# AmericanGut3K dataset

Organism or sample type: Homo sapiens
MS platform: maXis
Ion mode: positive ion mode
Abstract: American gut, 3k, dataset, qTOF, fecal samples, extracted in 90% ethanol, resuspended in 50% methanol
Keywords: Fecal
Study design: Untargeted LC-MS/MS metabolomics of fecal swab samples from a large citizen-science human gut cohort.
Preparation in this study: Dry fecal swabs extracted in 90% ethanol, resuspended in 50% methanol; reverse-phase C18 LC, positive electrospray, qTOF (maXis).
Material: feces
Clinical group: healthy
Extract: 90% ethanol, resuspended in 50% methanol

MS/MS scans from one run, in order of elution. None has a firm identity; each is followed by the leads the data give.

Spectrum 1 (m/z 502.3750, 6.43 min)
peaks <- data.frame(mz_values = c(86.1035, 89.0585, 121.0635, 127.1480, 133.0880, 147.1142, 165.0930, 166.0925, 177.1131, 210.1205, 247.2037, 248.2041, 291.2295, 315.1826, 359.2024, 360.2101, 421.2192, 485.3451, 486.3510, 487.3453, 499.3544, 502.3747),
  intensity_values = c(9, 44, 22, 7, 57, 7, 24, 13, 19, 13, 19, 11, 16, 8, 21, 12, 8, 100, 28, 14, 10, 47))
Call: Ion formula probably C27H52NO7+. This scan alone may not settle the call.
Annotated peaks: 127.1480: C9H19+ | 247.2037: C17H27O+ | 485.3451: C27H49O7+ (NH3 lost) | 502.3747: C27H52NO7+ precursor

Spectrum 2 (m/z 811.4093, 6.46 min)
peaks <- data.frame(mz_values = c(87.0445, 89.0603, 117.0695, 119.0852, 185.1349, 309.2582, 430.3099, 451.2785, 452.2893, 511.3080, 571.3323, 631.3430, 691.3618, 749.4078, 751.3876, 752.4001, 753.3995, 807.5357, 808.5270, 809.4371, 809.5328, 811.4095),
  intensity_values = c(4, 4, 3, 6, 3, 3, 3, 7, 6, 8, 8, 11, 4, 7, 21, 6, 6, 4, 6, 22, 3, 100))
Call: Ion formula probably C39H64NaO16+. This scan alone may not settle the call.
Annotated peaks: 87.0445: C4H7O2+ | 89.0603: C4H9O2+ | 117.0695: C9H9+ | 119.0852: C9H11+ | 309.2582: C23H33+ | 451.2785: C27H40NaO4+ | 452.2893: C27H41NaO4+• | 511.3080: C24H47O11+ | 571.3323: C26H51O13+ | 631.3430: C33H52NaO10+ | 691.3618: C35H56NaO12+ | 749.4078: C38H62NaO13+ (CH2O3 lost) | 752.4001: C39H60O14+• | 811.4095: C39H64NaO16+ precursor

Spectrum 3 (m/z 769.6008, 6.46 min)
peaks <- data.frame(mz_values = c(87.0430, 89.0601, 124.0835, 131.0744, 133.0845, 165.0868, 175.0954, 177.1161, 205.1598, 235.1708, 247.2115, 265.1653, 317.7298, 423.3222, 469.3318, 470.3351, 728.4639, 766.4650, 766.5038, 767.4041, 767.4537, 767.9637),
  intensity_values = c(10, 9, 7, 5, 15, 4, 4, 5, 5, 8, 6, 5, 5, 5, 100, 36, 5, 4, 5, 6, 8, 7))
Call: Low-mass fragments fit 89.0601 C4H9O2+, 87.0430 C4H7O2+.

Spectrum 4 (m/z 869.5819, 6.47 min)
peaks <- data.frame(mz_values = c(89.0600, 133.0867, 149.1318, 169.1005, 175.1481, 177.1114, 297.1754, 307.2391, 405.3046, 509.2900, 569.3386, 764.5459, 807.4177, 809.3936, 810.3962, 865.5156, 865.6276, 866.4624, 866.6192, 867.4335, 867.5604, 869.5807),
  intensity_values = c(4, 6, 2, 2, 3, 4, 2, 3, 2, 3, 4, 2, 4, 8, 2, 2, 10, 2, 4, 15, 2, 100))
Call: Ion formula probably C42H86NaO16+. This ion alone may not settle the call.

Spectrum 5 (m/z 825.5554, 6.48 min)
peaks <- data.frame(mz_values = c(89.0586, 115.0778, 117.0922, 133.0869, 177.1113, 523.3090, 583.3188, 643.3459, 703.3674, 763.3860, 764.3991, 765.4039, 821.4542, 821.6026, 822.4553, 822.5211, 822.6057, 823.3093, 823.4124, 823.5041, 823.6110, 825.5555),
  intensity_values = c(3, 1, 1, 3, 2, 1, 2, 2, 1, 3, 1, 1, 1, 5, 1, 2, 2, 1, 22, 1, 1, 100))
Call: Ion formula probably C40H82NaO15+. This ion alone may not settle the call.

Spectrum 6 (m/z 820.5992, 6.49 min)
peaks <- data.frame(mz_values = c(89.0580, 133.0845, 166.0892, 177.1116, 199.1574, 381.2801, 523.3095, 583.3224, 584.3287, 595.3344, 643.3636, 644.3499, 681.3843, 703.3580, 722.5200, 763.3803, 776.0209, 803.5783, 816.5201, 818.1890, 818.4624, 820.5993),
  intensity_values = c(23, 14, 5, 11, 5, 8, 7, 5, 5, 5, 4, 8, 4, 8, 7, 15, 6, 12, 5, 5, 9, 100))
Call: Ion formula probably C40H86NO15+. This scan alone may not settle the call.

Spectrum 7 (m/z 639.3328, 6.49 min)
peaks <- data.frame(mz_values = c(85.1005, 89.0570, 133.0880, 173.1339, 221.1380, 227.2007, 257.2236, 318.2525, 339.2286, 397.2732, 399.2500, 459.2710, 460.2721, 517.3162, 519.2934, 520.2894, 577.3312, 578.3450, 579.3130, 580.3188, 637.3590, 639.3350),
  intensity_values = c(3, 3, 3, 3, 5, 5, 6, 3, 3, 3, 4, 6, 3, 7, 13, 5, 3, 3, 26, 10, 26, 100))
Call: Ion formula probably C31H52NaO12+. This scan alone may not settle the call.
Annotated peaks: 85.1005: C6H13+ | 221.1380: C10H21O5+ | 227.2007: C14H27O2+ | 339.2286: C21H32NaO2+ | 399.2500: C23H36NaO4+ | 459.2710: C25H40NaO6+ | 517.3162: C30H45O7+ | 520.2894: C25H44O11+• | 577.3312: C30H50NaO9+ (CH2O3 lost) | 578.3450: C30H51NaO9+• | 579.3130: C29H48NaO10+ (C2H4O2 lost) | 639.3350: C31H52NaO12+ precursor

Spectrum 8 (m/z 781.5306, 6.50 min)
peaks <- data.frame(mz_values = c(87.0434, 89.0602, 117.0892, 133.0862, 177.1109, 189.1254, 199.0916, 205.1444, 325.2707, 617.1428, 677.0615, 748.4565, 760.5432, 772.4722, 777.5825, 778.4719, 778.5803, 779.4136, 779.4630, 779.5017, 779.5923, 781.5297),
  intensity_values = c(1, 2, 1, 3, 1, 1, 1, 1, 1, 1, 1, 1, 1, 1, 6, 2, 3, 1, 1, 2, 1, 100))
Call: Ion formula probably C38H78NaO14+. This ion alone may not settle the call.

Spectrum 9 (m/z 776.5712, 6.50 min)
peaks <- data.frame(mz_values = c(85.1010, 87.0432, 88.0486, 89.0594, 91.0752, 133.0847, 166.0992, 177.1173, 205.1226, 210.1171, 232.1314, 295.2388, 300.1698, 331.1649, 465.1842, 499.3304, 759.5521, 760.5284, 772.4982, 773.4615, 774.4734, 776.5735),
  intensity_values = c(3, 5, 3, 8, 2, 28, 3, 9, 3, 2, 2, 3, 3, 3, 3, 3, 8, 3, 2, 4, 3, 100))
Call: C38H82NO14+; most likely C38H78O14 as [M+NH4]+. No structure assigned. This scan alone may not settle the call.
Candidates for C38H78O14 [M+NH4]+, with the chance of each: CCCCCCCCCCCCOCCOCCOCCOCCOCCOCCOCCOCCOCCOCCOCCOCCOCCO (24%) | something else (76%)
Annotated peaks: 85.1010: C6H13+ | 87.0432: C4H7O2+ | 89.0594: C4H9O2+ | 91.0752: C4H11O2+ | 166.0992: C10H14O2+• | 205.1226: C13H17O2+ | 232.1314: C14H18NO2+ | 776.5735: C38H82NO14+ precursor

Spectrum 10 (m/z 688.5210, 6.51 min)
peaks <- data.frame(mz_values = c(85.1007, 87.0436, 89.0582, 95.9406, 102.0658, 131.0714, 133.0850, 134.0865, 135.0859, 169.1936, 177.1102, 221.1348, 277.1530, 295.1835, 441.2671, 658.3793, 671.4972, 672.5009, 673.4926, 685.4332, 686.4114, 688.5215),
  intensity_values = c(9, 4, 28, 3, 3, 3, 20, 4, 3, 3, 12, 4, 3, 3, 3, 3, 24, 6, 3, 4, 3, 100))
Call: Composition C34H74NO12+; not identified further. This scan alone may not settle the call.

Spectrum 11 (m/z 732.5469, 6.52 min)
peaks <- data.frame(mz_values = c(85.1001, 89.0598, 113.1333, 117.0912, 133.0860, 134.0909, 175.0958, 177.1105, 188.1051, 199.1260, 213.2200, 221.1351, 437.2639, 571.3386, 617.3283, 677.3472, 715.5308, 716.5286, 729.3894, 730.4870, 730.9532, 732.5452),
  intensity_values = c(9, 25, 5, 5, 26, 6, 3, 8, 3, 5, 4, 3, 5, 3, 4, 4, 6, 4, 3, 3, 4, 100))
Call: C36H78NO13+; most likely C36H74O13 as [M+NH4]+. No structure assigned.

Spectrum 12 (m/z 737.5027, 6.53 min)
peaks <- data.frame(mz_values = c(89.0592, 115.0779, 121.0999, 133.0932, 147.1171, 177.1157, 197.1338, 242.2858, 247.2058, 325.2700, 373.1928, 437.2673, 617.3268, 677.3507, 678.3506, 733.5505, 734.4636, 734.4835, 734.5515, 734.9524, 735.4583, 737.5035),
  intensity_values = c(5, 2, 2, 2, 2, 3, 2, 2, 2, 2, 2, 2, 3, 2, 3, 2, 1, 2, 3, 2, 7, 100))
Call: Ion formula probably C36H74NaO13+. This ion alone may not settle the call.

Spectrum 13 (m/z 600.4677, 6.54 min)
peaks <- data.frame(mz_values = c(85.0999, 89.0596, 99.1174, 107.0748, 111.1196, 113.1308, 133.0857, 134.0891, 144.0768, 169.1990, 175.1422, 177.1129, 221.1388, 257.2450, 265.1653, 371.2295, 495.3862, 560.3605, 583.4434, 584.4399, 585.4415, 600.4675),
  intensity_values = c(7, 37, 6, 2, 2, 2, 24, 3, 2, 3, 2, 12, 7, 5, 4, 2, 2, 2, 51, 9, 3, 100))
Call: [M+NH4]+ of C30H62O10; a weak lead is Polidocanol, CCCCCCCCCCCCOCCOCCOCCOCCOCCOCCOCCOCCOCCO or something close to it. This scan alone may not settle the call.
Candidates for C30H62O10 [M+NH4]+, with the chance of each: Polidocanol, CCCCCCCCCCCCOCCOCCOCCOCCOCCOCCOCCOCCOCCO (57%) | something else (43%)
Annotated peaks: 89.0596: C4H9O2+ | 99.1174: C7H15+ | 221.1388: C10H21O5+ | 265.1653: C12H25O6+ | 583.4434: C30H63O10+ (NH3 lost) | 600.4675: C30H66NO10+ precursor

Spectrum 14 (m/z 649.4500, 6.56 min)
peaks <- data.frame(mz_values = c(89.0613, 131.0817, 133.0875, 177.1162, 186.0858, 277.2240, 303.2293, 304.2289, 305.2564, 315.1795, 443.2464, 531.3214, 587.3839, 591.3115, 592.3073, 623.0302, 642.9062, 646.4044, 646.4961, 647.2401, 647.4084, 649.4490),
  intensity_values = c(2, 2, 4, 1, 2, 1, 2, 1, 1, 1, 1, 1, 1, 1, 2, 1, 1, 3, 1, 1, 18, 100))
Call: Ion formula probably C32H66NaO11+. This scan alone may not settle the call.

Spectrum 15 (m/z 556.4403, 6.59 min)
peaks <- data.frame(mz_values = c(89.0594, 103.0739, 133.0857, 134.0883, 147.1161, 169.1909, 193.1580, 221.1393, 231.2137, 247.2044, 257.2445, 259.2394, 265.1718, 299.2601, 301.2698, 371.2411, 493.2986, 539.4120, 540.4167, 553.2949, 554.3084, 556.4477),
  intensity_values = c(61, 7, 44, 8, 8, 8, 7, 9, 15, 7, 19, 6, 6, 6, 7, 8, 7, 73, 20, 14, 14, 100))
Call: Precursor loses NH3 to 539.4120. Low-mass fragments fit 147.1161 C11H15+, 89.0594 C4H9O2+. Often a marker: 89.0594 (polyethylene glycol unit); isomers are possible.

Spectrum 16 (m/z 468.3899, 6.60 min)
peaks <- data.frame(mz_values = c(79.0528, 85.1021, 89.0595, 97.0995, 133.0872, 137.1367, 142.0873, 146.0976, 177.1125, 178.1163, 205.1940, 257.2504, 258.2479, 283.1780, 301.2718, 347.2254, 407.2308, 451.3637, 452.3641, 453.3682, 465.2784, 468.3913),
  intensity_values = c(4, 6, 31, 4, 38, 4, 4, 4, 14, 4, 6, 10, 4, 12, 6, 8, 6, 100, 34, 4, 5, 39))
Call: C24H54NO7+; most likely C24H50O7 as [M+NH4]+. No structure assigned. This scan alone may not settle the call.
Candidates for C24H50O7 [M+NH4]+, with the chance of each: Hexaethylene glycol monododecyl ether, CCCCCCCCCCCCOCCOCCOCCOCCOCCOCCO (27%) | something else (73%)
Annotated peaks: 205.1940: C15H25+ | 451.3637: C24H51O7+ (NH3 lost) | 468.3913: C24H54NO7+ precursor

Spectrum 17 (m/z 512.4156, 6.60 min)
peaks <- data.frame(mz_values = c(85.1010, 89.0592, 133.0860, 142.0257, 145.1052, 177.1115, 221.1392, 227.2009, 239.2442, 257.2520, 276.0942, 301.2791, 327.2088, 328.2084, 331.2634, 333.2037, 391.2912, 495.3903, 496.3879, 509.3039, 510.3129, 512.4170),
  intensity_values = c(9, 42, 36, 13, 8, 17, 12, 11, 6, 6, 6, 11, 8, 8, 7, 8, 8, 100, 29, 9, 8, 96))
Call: Ion formula probably C26H58NO8+.
Candidates for C26H54O8 [M+NH4]+, with the chance of each: Dodecylheptaglycol, CCCCCCCCCCCCOCCOCCOCCOCCOCCOCCOCCO (29%) | something else (71%)
Annotated peaks: 85.1010: C6H13+ | 89.0592: C4H9O2+ | 142.0257: C6H6O4+• | 221.1392: C10H21O5+ | 227.2009: C14H27O2+ | 495.3903: C26H55O8+ (NH3 lost) | 512.4170: C26H58NO8+ precursor

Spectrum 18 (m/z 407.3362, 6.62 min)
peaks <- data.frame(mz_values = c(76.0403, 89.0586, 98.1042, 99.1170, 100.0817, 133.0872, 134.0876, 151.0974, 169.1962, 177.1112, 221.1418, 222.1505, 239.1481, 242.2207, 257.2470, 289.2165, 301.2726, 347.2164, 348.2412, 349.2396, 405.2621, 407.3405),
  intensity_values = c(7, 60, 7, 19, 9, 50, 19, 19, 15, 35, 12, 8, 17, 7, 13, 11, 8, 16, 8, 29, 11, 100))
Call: Low-mass fragments fit 99.1170 C7H15+, 89.0586 C4H9O2+. Often a marker: 89.0586 (polyethylene glycol unit); isomers are possible.

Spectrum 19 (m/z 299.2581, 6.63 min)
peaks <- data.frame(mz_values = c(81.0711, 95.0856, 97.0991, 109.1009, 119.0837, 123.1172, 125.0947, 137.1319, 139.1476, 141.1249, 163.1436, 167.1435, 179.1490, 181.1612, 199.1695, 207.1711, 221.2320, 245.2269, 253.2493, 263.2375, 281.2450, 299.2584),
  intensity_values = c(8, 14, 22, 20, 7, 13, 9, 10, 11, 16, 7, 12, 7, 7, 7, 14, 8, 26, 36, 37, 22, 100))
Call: Composition C18H35O3+; not identified further. This scan alone may not settle the call.

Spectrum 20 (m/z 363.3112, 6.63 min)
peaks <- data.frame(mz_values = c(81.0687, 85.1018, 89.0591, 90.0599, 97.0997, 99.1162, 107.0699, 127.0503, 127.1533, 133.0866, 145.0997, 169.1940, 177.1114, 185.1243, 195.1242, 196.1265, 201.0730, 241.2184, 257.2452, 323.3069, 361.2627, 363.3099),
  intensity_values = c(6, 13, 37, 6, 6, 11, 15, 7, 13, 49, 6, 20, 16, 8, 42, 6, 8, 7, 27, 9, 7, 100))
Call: Composition C20H43O5+; not identified further. This scan alone may not settle the call.

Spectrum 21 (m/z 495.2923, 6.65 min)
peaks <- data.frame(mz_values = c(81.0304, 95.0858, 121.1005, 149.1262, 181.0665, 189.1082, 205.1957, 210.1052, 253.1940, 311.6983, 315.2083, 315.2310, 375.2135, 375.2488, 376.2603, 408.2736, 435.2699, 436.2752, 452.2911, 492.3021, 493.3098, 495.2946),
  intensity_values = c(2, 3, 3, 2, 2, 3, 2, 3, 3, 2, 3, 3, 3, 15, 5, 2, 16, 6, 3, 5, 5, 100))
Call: Ion formula probably C25H44NaO8+.
Annotated peaks: 81.0304: C3H6NaO+ | 95.0858: C7H11+ | 121.1005: C9H13+ | 205.1957: C15H25+ | 253.1940: C19H25+ | 375.2488: C21H36NaO4+ | 376.2603: C23H36O4+• | 435.2699: C23H40NaO6+ (C2H4O2 lost) | 495.2946: C25H44NaO8+ precursor

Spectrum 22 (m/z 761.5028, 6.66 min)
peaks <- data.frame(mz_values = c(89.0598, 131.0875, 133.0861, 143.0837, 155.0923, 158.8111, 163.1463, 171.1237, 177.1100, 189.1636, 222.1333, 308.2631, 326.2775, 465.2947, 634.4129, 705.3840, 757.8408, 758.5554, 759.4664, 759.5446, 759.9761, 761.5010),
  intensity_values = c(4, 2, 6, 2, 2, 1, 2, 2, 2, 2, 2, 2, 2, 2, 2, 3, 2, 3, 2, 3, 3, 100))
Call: Ion formula probably C40H73O13+. This scan alone may not settle the call.
